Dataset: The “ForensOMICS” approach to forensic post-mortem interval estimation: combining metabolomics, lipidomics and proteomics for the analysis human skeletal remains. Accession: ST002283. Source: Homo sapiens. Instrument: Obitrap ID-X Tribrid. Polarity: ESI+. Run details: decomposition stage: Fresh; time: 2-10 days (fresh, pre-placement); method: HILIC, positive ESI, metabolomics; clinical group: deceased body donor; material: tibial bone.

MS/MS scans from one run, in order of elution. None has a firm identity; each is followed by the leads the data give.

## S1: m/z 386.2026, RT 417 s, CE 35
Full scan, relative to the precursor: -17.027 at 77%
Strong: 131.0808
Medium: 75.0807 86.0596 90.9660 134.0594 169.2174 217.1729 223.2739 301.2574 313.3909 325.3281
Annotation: No confident formula. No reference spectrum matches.

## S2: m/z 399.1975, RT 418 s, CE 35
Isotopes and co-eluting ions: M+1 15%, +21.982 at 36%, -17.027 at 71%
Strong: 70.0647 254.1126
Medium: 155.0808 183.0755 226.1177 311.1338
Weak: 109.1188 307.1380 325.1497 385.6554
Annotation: No confident formula. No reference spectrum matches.

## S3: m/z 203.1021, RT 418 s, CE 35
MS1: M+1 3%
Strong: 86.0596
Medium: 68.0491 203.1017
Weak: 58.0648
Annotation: [M+H]+ of C8H14N2O4; a weak lead is Hydroxyprolyl-Alanine, CC(NC(=O)C1CC(O)CN1)C(=O)O or something close to it. Class: Carboxylic acids and derivatives.
Chance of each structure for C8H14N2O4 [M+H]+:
  0.51 Hydroxyprolyl-Alanine, CC(NC(=O)C1CC(O)CN1)C(=O)O
  0.49 something else
Peak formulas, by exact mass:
  68.0491: C4H6N+
  86.0596: C4H8NO+
  203.1017: precursor

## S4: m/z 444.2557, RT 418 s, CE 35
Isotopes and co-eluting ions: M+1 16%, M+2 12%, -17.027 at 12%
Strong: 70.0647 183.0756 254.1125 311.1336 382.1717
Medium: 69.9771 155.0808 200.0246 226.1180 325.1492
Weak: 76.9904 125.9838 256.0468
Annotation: No confident formula. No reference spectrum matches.

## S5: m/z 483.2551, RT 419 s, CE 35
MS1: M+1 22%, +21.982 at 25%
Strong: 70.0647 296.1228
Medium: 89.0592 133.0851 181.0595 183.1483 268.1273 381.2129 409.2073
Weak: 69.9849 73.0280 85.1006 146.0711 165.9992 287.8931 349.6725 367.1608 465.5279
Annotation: No confident formula. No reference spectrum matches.

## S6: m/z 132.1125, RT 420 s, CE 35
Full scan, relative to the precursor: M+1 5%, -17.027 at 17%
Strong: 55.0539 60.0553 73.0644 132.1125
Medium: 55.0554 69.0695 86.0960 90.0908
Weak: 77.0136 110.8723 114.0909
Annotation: [M+H]+ of C5H13N3O; best candidate, uncertain: 4-Guanidino-1-butanol, N=C(N)NCCCCO. Class: Organonitrogen compounds.
Chance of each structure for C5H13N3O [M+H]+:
  0.67 4-Guanidino-1-butanol, N=C(N)NCCCCO
  0.33 something else
Peak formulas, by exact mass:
  55.0539: C4H7+ (CH7N3O lost)
  73.0644: C4H9O+ (CH5N3 lost)
  90.0908: C4H12NO+ (CH2N2 lost)
  132.1125: precursor

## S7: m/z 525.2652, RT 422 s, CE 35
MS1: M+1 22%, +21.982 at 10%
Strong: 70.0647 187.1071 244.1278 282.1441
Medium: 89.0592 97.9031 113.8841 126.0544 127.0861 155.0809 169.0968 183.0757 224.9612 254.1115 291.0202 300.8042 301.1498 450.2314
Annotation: Likely formula C23H36N6O8 ([M+H]+, ion C23H37N6O8+).
Peak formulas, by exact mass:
  70.0647: C4H8N+
  89.0592: C4H9O2+
  126.0544: C6H8NO2+
  127.0861: C6H11N2O+
  155.0809: C7H11N2O2+
  169.0968: C8H13N2O2+
  183.0757: C8H11N2O3+
  187.1071: C8H15N2O3+
  244.1278: C10H18N3O4+
  254.1115: C11H16N3O4+
  282.1441: C13H20N3O4+
  301.1498: C12H21N4O5+
  450.2314: C21H32N5O6+ (C2H5NO2 lost)

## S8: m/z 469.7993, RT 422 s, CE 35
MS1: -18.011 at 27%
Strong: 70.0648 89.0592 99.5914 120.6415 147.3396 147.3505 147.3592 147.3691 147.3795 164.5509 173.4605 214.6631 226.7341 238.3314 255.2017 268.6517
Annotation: Likely inorganic or metal-containing ion. This scan alone may not settle the call.

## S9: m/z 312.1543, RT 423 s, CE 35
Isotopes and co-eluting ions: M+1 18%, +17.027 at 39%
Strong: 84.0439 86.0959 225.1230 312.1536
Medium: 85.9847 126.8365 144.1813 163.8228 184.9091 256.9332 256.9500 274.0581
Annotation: Tentative composition C14H22N3O5+.

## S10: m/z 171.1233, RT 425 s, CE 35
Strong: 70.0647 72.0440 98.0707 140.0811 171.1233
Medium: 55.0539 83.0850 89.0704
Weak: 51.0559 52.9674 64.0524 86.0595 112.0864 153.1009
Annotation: Likely formula C7H14N4O ([M+H]+, ion C7H15N4O+). The spectrum may be mixed.
Peak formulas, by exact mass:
  55.0539: C4H7+
  70.0647: C4H8N+
  72.0440: C3H6NO+ (C4H9N3 lost)
  86.0595: C4H8NO+ (C3H7N3 lost)
  89.0704: C3H9N2O+ (C4H6N2 lost)
  98.0707: C4H8N3+ (C3H7NO lost)
  112.0864: C5H10N3+ (C2H5NO lost)
  140.0811: C6H10N3O+ (CH5N lost)
  171.1233: precursor

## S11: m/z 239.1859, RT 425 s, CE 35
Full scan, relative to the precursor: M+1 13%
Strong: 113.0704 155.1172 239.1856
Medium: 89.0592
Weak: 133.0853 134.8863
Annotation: Tentative composition C12H23N4O+. This scan alone may not settle the call.
Peak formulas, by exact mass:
  113.0704: C5H9N2O+
  155.1172: C8H15N2O+ (C4H8N2 lost)
  239.1856: precursor

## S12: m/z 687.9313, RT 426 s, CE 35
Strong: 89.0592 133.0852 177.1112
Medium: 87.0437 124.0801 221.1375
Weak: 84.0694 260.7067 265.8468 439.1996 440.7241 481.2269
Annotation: No confident formula. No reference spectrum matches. The spectrum may be mixed.

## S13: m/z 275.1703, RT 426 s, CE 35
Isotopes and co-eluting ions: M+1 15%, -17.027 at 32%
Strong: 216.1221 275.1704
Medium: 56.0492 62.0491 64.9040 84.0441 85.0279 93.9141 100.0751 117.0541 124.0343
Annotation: Likely formula C11H22N4O4 ([M+H]+, ion C11H23N4O4+).
Chance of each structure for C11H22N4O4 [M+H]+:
  0.15 COC(=O)CC(O)CNC(=O)CCCCN=C(N)N (in silico)
  0.85 something else
Peak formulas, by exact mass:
  56.0492: C3H6N+
  84.0441: C4H6NO+
  85.0279: C4H5O2+
  100.0751: C5H10NO+
  117.0541: C5H9O3+
  216.1221: C10H18NO4+ (CH5N3 lost)
  275.1704: precursor

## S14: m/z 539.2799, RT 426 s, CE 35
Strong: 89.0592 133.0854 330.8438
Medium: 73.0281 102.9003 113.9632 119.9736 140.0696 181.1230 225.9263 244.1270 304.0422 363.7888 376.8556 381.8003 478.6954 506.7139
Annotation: Tentative composition C24H39N6O8+. The call may need more than this one scan. Some main peaks are unassigned, so the spectrum may be mixed. The spectrum may be mixed.

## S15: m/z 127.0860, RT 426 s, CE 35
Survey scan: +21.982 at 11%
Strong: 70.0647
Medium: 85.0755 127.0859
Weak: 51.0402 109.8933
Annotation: Likely formula C6H10N2O ([M+H]+, ion C6H11N2O+).
Chance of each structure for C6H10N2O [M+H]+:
  0.25 4-Morpholineacetonitrile, N#CCN1CCOCC1
  0.75 something else
Peak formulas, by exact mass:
  70.0647: C4H8N+ (C2H3NO lost)
  85.0755: C4H9N2+ (C2H2O lost)
  127.0859: precursor

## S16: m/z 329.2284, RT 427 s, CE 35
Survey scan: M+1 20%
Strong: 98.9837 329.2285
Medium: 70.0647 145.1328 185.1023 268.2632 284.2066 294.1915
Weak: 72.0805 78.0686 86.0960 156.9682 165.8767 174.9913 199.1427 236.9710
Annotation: Losses from the precursor: H2O + NH3 to 294.1915, CH3NO to 284.2066. No confident formula. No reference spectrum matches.

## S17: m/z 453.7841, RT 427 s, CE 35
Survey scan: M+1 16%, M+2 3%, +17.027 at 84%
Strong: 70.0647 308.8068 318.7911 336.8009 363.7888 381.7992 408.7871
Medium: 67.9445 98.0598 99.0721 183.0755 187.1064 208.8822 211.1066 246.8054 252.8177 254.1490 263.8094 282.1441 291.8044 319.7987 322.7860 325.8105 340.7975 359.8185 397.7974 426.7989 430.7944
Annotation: Likely inorganic or metal-containing ion.

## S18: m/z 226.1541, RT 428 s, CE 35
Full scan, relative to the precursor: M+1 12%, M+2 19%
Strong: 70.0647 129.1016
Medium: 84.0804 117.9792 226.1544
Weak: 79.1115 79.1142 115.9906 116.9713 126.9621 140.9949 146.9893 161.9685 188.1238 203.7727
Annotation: Tentative composition C11H20N3O2+. The call may need more than this one scan.
Chance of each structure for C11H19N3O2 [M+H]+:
  0.11 N-(2-oxoazepan-3-yl)pyrrolidine-2-carboxamide, O=C(NC1CCCCNC1=O)C1CCCN1
  0.89 something else
Peak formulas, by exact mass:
  70.0647: C4H8N+
  84.0804: C5H10N+
  129.1016: C6H13N2O+ (C5H7NO lost)
  226.1544: precursor

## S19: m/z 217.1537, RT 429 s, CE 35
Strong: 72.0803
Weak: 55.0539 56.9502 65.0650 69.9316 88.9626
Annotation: [M+H]+ of C10H20N2O3; a weak lead is Valylvaline, CC(C)C(N)C(=O)NC(C(=O)O)C(C)C or something close to it. Class: Carboxylic acids and derivatives.
Chance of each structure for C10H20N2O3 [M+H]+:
  0.57 Valylvaline, CC(C)C(N)C(=O)NC(C(=O)O)C(C)C
  0.43 something else
Peak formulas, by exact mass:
  55.0539: C4H7+
  72.0803: C4H10N+
